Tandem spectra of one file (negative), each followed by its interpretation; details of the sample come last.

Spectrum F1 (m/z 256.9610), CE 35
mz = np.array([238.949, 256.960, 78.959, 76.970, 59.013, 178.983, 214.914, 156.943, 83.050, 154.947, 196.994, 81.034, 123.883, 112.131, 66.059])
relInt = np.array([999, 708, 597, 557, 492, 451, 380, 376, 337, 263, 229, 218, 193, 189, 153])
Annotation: Likely inorganic or metal-containing ion. (p = 0.80) The spectrum may be mixed. Eluted at 12.7 min.

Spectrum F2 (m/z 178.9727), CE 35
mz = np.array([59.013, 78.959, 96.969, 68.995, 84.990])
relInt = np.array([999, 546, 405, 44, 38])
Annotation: Likely salt cluster ion: C2H5O6PNa-. (p = 0.96) The spectrum may be mixed. Eluted at 12.3 min.

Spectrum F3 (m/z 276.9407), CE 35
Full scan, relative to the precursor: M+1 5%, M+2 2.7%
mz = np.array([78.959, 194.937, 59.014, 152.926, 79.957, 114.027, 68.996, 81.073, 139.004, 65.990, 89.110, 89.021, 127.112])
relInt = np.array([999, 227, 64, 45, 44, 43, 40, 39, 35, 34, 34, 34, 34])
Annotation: Likely inorganic or metal-containing ion. (p = 0.80). Eluted at 11.3 min.

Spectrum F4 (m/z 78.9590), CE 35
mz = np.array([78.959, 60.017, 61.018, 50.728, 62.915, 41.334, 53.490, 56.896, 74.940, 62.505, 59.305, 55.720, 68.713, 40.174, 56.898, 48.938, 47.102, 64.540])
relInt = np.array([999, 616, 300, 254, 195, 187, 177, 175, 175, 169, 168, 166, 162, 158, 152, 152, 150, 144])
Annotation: Likely inorganic or metal-containing ion. (p = 0.65). Eluted at 11.5 min.

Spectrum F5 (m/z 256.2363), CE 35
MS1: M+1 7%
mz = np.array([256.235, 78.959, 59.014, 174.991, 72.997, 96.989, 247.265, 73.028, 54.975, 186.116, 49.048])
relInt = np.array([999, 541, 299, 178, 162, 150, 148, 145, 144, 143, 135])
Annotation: Composition C16H31O2-; not identified further. What was isolated is the M+1 isotope of that ion. Eluted at 11.3 min.

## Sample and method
Sample origin: Homo sapiens
Acquired on: Thermo Orbitrap Fusion Lumos Tribrid
Preparation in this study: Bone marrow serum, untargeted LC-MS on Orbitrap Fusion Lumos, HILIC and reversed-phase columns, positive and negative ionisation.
Treatment: CD19 CAR T cell therapy
Time: day 28 after CAR T infusion
Clinical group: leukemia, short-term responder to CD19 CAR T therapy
Method: HILIC negative
Material: bone marrow serum
Dataset: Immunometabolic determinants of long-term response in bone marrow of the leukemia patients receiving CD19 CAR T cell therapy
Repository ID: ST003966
